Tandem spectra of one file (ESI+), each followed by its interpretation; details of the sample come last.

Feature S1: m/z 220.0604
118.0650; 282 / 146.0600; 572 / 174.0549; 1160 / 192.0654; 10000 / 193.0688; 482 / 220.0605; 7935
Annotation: [M+H]+ of C11H9NO4; best candidate, uncertain: 4-hydroxy-8-methoxyquinoline-2-carboxylic acid, COc1cccc2c(O)cc(C(=O)O)nc12. Likely class: Quinolines and derivatives. tR 2.4 min.
Possible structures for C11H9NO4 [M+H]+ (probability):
4-hydroxy-8-methoxyquinoline-2-carboxylic acid, COc1cccc2c(O)cc(C(=O)O)nc12: 0.56
not listed: 0.44
Annotated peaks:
220.0605: C11H10NO4+ precursor
192.0654: C10H10NO3+ (CO lost)
174.0549: C10H8NO2+ (CH2O2 lost)
146.0600: C9H8NO+ (C2H2O3 lost)

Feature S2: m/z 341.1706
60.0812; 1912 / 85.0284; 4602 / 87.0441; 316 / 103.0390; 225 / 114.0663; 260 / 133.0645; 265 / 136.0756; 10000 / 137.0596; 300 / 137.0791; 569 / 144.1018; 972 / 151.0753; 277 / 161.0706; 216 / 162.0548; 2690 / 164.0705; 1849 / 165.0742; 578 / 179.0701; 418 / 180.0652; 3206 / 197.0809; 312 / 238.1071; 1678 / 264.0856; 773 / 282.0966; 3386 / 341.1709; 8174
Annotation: Ion formula probably C16H25N2O6+. tR 2.4 min.
Annotated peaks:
341.1709: C16H25N2O6+ precursor
282.0966: C13H16NO6+ (C3H9N lost)
264.0856: C13H14NO5+ (C3H11NO lost)
238.1071: C12H16NO4+ (C4H9NO2 lost)
180.0652: C9H10NO3+ (C7H15NO3 lost)
179.0701: C10H11O3+ (C6H14N2O3 lost)
164.0705: C9H10NO2+ (C7H15NO4 lost)
162.0548: C9H8NO2+ (C7H17NO4 lost)
144.1018: C7H14NO2+ (C9H11NO4 lost)
136.0756: C8H10NO+
85.0284: C4H5O2+
60.0812: C3H10N+

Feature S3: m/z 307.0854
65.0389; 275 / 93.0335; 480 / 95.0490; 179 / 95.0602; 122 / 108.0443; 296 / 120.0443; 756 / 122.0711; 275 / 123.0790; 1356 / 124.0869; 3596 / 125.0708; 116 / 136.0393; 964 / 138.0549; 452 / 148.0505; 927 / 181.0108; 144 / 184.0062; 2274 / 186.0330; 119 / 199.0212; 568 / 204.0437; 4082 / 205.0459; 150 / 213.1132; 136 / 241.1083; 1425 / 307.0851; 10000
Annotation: [M+H]+ of C13H14N4O3S, probably Cc1cc(C)nc(NS(=O)(=O)c2ccc(NC=O)cc2)n1. Likely class: Benzene and substituted derivatives. tR 2.4 min.
Possible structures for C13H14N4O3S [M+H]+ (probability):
Cc1cc(C)nc(NS(=O)(=O)c2ccc(NC=O)cc2)n1: 0.73
not listed: 0.27
Annotated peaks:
307.0851: C13H15N4O3S+ precursor
241.1083: C13H13N4O+ (H2O2S lost)
204.0437: C6H10N3O3S+ (C7H5N lost)
184.0062: C7H6NO3S+ (C6H9N3 lost)
148.0505: C7H6N3O+ (C6H9NO2S lost)
138.0549: C7H8NO2+ (C6H7N3OS lost)
136.0393: C7H6NO2+ (C6H9N3OS lost)
124.0869: C6H10N3+ (C7H5NO3S lost)
123.0790: C6H9N3+•
122.0711: C6H8N3+ (C7H7NO3S lost)
120.0443: C7H6NO+ (C6H9N3O2S lost)
108.0443: C6H6NO+ (C7H9N3O2S lost)
95.0490: C6H7O+
93.0335: C6H5O+
65.0389: C5H5+

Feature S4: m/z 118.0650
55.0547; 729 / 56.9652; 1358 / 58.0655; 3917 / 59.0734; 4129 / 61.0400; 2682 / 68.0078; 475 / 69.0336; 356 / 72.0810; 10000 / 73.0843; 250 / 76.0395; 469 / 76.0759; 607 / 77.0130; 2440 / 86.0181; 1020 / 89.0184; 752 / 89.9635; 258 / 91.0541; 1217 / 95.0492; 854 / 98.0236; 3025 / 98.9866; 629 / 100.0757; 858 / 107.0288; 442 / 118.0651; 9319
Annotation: Ion formula probably C8H8N+. tR 2.4 min.

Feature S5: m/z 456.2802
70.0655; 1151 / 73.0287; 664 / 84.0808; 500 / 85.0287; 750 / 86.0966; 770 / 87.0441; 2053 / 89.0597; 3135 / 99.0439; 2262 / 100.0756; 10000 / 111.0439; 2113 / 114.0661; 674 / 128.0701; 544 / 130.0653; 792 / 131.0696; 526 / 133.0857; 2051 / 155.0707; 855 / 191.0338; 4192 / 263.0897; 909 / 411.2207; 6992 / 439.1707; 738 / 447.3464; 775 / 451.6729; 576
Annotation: Low-mass fragments fit 155.0707 C8H11O3+, 130.0653 C9H8N+, 114.0661 C4H8N3O+, 111.0439 C6H7O2+, 100.0756 C5H10NO+, 99.0439 C5H7O2+, 89.0597 C4H9O2+, 87.0441 C4H7O2+, 86.0966 C5H12N+, 85.0287 C4H5O2+, 84.0808 C5H10N+, 73.0287 C3H5O2+, 70.0655 C4H8N+. tR 2.4 min.

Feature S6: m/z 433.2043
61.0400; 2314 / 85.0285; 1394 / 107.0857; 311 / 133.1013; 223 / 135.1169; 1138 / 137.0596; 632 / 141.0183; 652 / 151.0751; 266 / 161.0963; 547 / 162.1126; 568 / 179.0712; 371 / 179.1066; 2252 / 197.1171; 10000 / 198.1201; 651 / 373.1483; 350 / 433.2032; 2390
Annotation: Likely formula C18H34O10 ([M+Na]+, ion C18H34NaO10+). This ion alone may not settle the call. tR 2.4 min.
Annotated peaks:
433.2032: C18H34NaO10+ precursor
197.1171: C11H17O3+
179.1066: C11H15O2+
161.0963: C11H13O+
141.0183: C6H5O4+
137.0596: C8H9O2+
135.1169: C10H15+
85.0285: C4H5O2+

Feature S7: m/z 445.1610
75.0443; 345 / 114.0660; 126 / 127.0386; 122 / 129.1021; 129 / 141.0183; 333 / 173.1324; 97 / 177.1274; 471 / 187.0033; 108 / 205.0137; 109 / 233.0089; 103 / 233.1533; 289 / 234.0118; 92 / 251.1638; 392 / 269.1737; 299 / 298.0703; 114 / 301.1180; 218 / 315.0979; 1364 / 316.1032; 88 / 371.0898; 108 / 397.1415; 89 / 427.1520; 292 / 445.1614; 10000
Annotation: [M+Na]+ of C17H30N2O8S; best candidate, uncertain: CC(C)(CO)C(O)C(=O)NCCC(=O)NCCSC(=O)CC(O)CCC(=O)O. This ion alone may not settle the call. tR 2.4 min.
Annotated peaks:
445.1614: C17H30N2NaO8S+ precursor
427.1520: C17H28N2NaO7S+ (H2O lost)
397.1415: C16H26N2NaO6S+ (CH4O2 lost)
371.0898: C13H20N2NaO7S+ (C4H10O lost)
315.0979: C11H20N2NaO5S+ (C6H10O3 lost)
298.0703: C11H17NNaO5S+ (C6H13NO3 lost)
269.1737: C15H25O4+ (C2H5N2NaO4S lost)
251.1638: C15H23O3+ (C2H7N2NaO5S lost)
233.1533: C15H21O2+
177.1274: C12H17O+
173.1324: C13H17+
141.0183: C6H5O4+
129.1021: C6H13N2O+
127.0386: C6H7O3+
75.0443: C3H7O2+

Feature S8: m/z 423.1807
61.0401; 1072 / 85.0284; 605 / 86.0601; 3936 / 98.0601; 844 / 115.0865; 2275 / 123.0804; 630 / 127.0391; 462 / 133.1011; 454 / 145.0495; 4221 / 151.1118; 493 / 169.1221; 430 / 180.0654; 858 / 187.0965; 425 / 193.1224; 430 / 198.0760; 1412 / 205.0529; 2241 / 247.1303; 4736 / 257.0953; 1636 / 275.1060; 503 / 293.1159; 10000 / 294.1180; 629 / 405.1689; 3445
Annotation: [M+H]+ of C17H30N2O8S; best candidate, uncertain: CC(C)(CO)C(O)C(=O)NCCC(=O)NCCSC(=O)CC(O)CCC(=O)O. tR 2.4 min.
Possible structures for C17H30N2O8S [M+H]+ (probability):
CC(C)(CO)C(O)C(=O)NCCC(=O)NCCSC(=O)CC(O)CCC(=O)O: 0.65
not listed: 0.35
Annotated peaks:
405.1689: C17H29N2O7S+ (H2O lost)
293.1159: C11H21N2O5S+ (C6H10O3 lost)
275.1060: C11H19N2O4S+ (C6H12O4 lost)
257.0953: C11H17N2O3S+ (C6H14O5 lost)
205.0529: C8H13O4S+
198.0760: C9H12NO4+
193.1224: C12H17O2+
187.0965: C9H15O4+
180.0654: C9H10NO3+
169.1221: C10H17O2+
151.1118: C10H15O+
145.0495: C6H9O4+
133.1011: C10H13+
127.0391: C6H7O3+
123.0804: C8H11O+
115.0865: C5H11N2O+
98.0601: C5H8NO+
86.0601: C4H8NO+
85.0284: C4H5O2+

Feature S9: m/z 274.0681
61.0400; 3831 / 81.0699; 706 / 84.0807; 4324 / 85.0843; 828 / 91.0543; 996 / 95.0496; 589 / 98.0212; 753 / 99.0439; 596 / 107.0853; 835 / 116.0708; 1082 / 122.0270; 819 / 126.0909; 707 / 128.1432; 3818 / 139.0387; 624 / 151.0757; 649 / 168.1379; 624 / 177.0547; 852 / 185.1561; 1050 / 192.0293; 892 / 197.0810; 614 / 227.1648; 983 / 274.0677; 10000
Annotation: Ion formula probably C12H13NNaO5+. This scan alone may not settle the call. tR 2.4 min.

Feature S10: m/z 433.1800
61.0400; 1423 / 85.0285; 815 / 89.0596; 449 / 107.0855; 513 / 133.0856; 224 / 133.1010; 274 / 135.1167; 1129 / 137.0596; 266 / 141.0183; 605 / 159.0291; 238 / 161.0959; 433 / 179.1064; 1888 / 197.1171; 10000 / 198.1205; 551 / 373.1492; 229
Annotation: Formula candidates: C18H29N2O10+, score 0.35. Low-mass fragments fit 135.1167 C10H15+, 107.0855 C8H11+, 85.0285 C4H5O2+. tR 2.4 min.

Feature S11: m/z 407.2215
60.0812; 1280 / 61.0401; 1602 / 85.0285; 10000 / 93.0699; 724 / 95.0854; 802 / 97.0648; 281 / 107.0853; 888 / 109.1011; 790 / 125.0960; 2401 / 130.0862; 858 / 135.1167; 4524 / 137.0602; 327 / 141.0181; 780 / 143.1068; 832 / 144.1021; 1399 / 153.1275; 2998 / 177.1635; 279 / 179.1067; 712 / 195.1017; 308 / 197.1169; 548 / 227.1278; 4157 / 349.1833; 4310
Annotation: Likely formula C18H34N2O6S ([M+H]+, ion C18H35N2O6S+). This scan alone may not settle the call. tR 2.4 min.
Possible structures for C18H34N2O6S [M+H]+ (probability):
CCCCCC(CC(=O)OC(CC(=O)[O-])C[N+](C)(C)C)SCC(N)C(=O)O (in silico): 0.15
not listed: 0.85
Annotated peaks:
227.1278: C12H19O4+ (C6H16N2O2S lost)
197.1169: C11H17O3+
179.1067: C11H15O2+
153.1275: C10H17O+
144.1021: C7H14NO2+
143.1068: C8H15O2+
141.0181: C6H5O4+
135.1167: C10H15+
130.0862: C6H12NO2+
125.0960: C8H13O+
109.1011: C8H13+
107.0853: C8H11+
95.0854: C7H11+
93.0699: C7H9+
85.0285: C4H5O2+
60.0812: C3H10N+

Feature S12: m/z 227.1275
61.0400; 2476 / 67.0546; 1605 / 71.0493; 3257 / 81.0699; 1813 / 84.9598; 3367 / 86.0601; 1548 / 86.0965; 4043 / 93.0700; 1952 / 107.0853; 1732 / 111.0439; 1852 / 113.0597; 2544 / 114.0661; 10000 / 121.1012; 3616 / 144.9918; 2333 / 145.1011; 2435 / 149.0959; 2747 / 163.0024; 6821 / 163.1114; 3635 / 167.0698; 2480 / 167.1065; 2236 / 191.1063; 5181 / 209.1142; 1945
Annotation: Possibly a dimer of the ion at 114.0661. Neutral losses: 2 H2O to 191.1063, C2H4O2 to 167.1065, CH2O2 + H2O to 163.1114, C6H10O4 to 81.0699. Low-mass fragments fit 121.1012 C9H13+, 113.0597 C6H9O2+, 111.0439 C6H7O2+, 107.0853 C8H11+, 93.0700 C7H9+, 86.0965 C5H12N+, 81.0699 C6H9+, 71.0493 C4H7O+, 67.0546 C5H7+. tR 2.4 min.

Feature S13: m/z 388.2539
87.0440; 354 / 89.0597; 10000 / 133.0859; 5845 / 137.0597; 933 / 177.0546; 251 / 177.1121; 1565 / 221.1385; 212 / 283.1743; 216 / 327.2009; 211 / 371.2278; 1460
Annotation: [M+NH4]+ of C16H34O9, probably Octaethylene glycol, OCCOCCOCCOCCOCCOCCOCCOCCO. Likely class: Organooxygen compounds. tR 2.4 min.
Possible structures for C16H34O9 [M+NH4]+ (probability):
Octaethylene glycol, OCCOCCOCCOCCOCCOCCOCCOCCO: 0.90
not listed: 0.10
Annotated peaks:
371.2278: C16H35O9+ (NH3 lost)
177.1121: C8H17O4+
137.0597: C8H9O2+
133.0859: C6H13O3+
89.0597: C4H9O2+

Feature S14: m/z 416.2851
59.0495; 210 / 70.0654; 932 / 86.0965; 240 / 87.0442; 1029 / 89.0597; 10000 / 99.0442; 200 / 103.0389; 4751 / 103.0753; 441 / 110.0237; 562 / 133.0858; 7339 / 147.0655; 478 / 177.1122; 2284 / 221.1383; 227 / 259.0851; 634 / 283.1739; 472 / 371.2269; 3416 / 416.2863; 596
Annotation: Likely formula C18H38O9 ([M+NH4]+, ion C18H42NO9+). Likely class: Organooxygen compounds. tR 2.5 min.
Possible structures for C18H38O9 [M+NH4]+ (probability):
3,6,9,12,15,18,21,24-octaoxahexacosan-1-ol, CCOCCOCCOCCOCCOCCOCCOCCOCCO: 0.41
not listed: 0.59
Annotated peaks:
416.2863: C18H42NO9+ precursor
371.2269: C16H35O9+ (C2H7N lost)
283.1739: C12H27O7+ (C6H15NO2 lost)
177.1122: C8H17O4+
147.0655: C6H11O4+
133.0858: C6H13O3+
103.0753: C5H11O2+
103.0389: C4H7O3+
89.0597: C4H9O2+
87.0442: C4H7O2+

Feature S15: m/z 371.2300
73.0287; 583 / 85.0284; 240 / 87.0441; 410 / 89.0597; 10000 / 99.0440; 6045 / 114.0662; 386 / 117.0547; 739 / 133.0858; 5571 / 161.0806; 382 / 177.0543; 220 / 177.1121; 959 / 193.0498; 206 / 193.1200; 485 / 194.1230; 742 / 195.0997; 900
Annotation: Low-mass fragments fit 133.0858 C6H13O3+, 117.0547 C5H9O3+, 99.0440 C5H7O2+, 89.0597 C4H9O2+, 73.0287 C3H5O2+. tR 2.5 min.

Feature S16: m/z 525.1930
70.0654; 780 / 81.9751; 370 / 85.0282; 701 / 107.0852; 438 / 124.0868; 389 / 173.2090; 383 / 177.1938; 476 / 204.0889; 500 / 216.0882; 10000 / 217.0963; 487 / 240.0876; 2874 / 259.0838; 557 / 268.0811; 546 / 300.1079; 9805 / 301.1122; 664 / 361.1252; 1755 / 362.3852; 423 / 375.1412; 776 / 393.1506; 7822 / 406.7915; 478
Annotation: [M+H]+ of C21H28N6O10; best candidate, uncertain: COC(=O)NC(C(=O)OC)C(O)Cc1c(C)nc2n(C)c3c(ncn3C3OC(CO)C(O)C3O)c(=O)n12. tR 2.5 min.
Possible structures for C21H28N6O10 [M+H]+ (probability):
COC(=O)NC(C(=O)OC)C(O)Cc1c(C)nc2n(C)c3c(ncn3C3OC(CO)C(O)C3O)c(=O)n12: 0.57
not listed: 0.43
Annotated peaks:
268.0811: C12H14NO6+
217.0963: C12H13N2O2+
216.0882: C10H10N5O+
107.0852: C8H11+
85.0282: C4H5O2+
70.0654: C4H8N+

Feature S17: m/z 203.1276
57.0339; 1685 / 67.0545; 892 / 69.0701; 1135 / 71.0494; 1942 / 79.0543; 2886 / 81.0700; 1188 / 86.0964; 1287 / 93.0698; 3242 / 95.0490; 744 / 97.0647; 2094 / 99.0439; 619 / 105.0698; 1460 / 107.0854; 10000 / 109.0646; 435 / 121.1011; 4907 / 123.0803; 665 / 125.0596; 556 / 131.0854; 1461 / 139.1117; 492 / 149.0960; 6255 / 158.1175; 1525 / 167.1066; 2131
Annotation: Neutral losses: 2 H2O to 167.1066, 3 H2O to 149.0960. Low-mass fragments fit 158.1175 C8H16NO2+, 99.0439 C5H7O2+, 97.0647 C6H9O+, 86.0964 C5H12N+, 81.0700 C6H9+, 71.0494 C4H7O+, 69.0701 C5H9+, 67.0545 C5H7+, 57.0339 C3H5O+. tR 2.5 min.

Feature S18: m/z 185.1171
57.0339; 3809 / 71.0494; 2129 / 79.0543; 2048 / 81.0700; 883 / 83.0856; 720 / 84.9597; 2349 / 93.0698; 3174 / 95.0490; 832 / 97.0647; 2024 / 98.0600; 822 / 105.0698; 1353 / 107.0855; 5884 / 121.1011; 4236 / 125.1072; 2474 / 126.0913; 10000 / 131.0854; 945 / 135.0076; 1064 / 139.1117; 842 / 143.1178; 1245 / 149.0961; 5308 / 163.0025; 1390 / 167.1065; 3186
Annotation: Likely formula C10H16O3 ([M+H]+, ion C10H17O3+). tR 2.5 min.
Annotated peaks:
167.1065: C10H15O2+ (H2O lost)
149.0961: C10H13O+ (2 H2O lost)
139.1117: C9H15O+ (CH2O2 lost)
131.0854: C10H11+ (3 H2O lost)
121.1011: C9H13+ (CH2O2 + H2O lost)
107.0855: C8H11+ (C2H6O3 lost)
105.0698: C8H9+ (C2H8O3 lost)
97.0647: C6H9O+ (C4H8O2 lost)
95.0490: C6H7O+ (C4H10O2 lost)
93.0698: C7H9+ (C3H8O3 lost)
83.0856: C6H11+ (C4H6O3 lost)
81.0700: C6H9+ (C4H8O3 lost)
79.0543: C6H7+ (C4H10O3 lost)
71.0494: C4H7O+ (C6H10O2 lost)
57.0339: C3H5O+ (C7H12O2 lost)

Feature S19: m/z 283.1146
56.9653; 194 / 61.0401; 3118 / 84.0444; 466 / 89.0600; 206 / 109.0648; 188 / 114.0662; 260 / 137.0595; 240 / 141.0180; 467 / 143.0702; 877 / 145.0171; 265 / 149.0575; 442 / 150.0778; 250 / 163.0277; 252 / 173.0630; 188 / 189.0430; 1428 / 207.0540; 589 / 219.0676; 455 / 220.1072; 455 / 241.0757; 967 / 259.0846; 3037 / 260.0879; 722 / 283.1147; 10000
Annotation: Low-mass fragments fit 143.0702 C7H11O3+, 114.0662 C4H8N3O+, 109.0648 C7H9O+, 89.0600 C4H9O2+, 84.0444 C4H6NO+. tR 2.5 min.

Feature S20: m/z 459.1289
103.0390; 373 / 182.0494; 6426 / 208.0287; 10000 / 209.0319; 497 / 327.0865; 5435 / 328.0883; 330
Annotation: [M+H]+ of C16H22N6O8S, probably CSc1nc(NC(=O)NC(C(=O)O)C(C)O)c2ncn(C3OC(CO)C(O)C3O)c2n1. Likely class: Purine nucleosides. tR 2.5 min.
Possible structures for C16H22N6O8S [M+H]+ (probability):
CSc1nc(NC(=O)NC(C(=O)O)C(C)O)c2ncn(C3OC(CO)C(O)C3O)c2n1: 0.74
not listed: 0.26
Annotated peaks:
327.0865: C11H15N6O4S+ (C5H8O4 lost)
208.0287: C7H6N5OS+
182.0494: C6H8N5S+

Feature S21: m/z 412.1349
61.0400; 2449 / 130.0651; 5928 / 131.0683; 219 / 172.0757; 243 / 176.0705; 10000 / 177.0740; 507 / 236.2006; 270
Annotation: Formula candidates: C17H22N3O9+, score 0.90. The first would be C17H21N3O9 as [M+H]+. Assuming C17H22N3O9+: fragments: 176.0705 C10H10NO2+, 130.0651 C9H8N+. tR 2.5 min.

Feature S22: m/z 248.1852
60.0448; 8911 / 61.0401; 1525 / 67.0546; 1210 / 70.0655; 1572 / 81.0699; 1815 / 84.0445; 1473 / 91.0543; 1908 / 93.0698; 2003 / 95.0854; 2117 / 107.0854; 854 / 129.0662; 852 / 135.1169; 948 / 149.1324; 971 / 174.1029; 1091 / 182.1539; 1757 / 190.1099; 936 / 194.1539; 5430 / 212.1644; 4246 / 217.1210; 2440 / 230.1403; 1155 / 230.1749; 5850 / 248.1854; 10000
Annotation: Tentatively the lipid SPB 12:1;O4 (C12H25NO4, [M+H]+). tR 2.6 min.
Annotated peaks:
248.1854: C12H26NO4+ precursor
230.1749: C12H24NO3+ (H2O lost)
212.1644: C12H22NO2+ (2 H2O lost)
194.1539: C12H20NO+ (3 H2O lost)
182.1539: C11H20NO+ (CH6O3 lost)
149.1324: C11H17+ (CH9NO4 lost)
135.1169: C10H15+ (C2H11NO4 lost)
107.0854: C8H11+ (C4H15NO4 lost)
95.0854: C7H11+ (C5H15NO4 lost)
93.0698: C7H9+ (C5H17NO4 lost)
91.0543: C7H7+ (C5H19NO4 lost)
84.0445: C4H6NO+ (C8H20O3 lost)
81.0699: C6H9+ (C6H17NO4 lost)
70.0655: C4H8N+ (C8H18O4 lost)
67.0546: C5H7+ (C7H19NO4 lost)
60.0448: C2H6NO+ (C10H20O3 lost)

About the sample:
Organism or sample type: Homo sapiens
Mass spectrometer: Q Exactive
Study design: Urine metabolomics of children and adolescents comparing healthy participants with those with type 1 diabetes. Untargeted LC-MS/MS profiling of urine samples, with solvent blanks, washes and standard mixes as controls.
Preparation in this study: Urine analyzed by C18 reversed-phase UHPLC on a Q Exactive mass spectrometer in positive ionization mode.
Clinical group: type 1 diabetes
Method: C18 RP-UHPLC positive mode, Q Exactive
Material: urine
Dataset: SEED Grants - - Urine
Keywords: GNPS, Urine, SEED Grants, Metabolomics
Repository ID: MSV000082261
